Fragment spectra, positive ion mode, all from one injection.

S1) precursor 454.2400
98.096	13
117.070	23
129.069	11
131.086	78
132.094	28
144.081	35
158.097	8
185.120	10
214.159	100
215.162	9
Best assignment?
Low-mass fragments fit 144.081 C10H10N+, 131.086 C10H11+, 129.069 C10H9+, 117.070 C9H9+, 98.096 C6H12N+. Candidate ion formulas, none certain: C18H36N3O10+, score 0.20. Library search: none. tR 5.4 min.

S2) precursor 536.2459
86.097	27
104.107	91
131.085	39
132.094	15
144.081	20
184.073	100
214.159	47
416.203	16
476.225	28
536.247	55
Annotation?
Mass differences fit C2H4O2 to 476.225. Low-mass fragments fit 144.081 C10H10N+, 131.085 C10H11+, 104.107 C5H14NO+, 86.097 C5H12N+. Commonly read as 104.107 (choline), though other structures fit. Candidate ion formulas, none certain: C25H39NNaO10+, score 0.22. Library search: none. tR 5.4 min.

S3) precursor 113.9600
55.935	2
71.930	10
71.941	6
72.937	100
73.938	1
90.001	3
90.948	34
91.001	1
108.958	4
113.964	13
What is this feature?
Likely inorganic or metal-containing ion. tR 5.4 min.

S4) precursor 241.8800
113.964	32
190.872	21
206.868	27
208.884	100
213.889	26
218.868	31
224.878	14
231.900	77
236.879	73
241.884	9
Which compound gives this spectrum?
Likely inorganic or metal-containing ion. tR 5.4 min.

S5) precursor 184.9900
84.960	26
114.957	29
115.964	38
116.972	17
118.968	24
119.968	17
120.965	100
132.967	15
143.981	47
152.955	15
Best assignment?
Likely inorganic or metal-containing ion. tR 5.5 min.

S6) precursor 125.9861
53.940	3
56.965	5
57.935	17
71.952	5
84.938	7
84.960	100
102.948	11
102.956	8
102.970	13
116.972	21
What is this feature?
Likely inorganic or metal-containing ion. tR 5.5 min.

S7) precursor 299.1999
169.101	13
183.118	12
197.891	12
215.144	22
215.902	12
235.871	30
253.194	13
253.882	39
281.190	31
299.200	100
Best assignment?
Mass differences fit H2O to 281.190, CH2O2 to 253.194. Low-mass fragments fit 169.101 C13H13+. Formula: undetermined. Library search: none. tR 5.5 min.

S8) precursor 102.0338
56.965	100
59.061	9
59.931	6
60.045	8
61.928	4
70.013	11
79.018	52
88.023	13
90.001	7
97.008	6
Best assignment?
Formula: undetermined. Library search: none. tR 5.5 min.

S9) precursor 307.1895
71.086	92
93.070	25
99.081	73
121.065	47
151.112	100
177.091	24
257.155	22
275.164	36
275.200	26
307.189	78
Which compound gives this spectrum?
Mass differences fit CH4O to 275.164. Best ion formula, uncertain: C18H27O4+. This ion alone may not settle the call. tR 5.5 min.

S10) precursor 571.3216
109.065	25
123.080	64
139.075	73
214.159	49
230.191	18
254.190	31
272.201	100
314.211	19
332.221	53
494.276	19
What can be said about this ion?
Best ion formula, uncertain: C28H47N2O10+. tR 5.5 min.

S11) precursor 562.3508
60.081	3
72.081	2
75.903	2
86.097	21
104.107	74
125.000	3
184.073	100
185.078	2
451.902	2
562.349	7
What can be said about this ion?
Probably PC 20:2, C28H52NO8P, as [M+H]+. tR 5.5 min.

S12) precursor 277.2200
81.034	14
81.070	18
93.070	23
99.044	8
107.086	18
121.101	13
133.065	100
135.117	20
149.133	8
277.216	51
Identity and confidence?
Candidate ion formulas, none certain: C15H33O2S+, score 0.10. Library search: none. tR 5.5 min.

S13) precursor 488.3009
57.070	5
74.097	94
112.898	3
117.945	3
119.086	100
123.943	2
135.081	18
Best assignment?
Low-mass fragments fit 135.081 C9H11O+, 119.086 C9H11+, 74.097 C4H12N+, 57.070 C4H9+. Candidate ion formulas, none certain: C28H42NO6+, score 0.85. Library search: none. tR 5.6 min.

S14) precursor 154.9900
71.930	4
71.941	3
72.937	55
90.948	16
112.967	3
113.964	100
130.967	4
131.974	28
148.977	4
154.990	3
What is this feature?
Likely inorganic or metal-containing ion. tR 5.6 min.

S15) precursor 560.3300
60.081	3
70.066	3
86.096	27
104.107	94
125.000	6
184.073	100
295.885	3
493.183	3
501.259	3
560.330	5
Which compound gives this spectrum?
Best ion formula, uncertain: C26H52NNaO8P+. This ion alone may not settle the call. tR 5.6 min.

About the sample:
Sample origin: Mus musculus
Mass spectrometer: Q Exactive
Preparation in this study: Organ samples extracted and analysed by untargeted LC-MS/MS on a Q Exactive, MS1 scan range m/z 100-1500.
Sex: female
Study: ABX 3D Mouse Plates 22-28
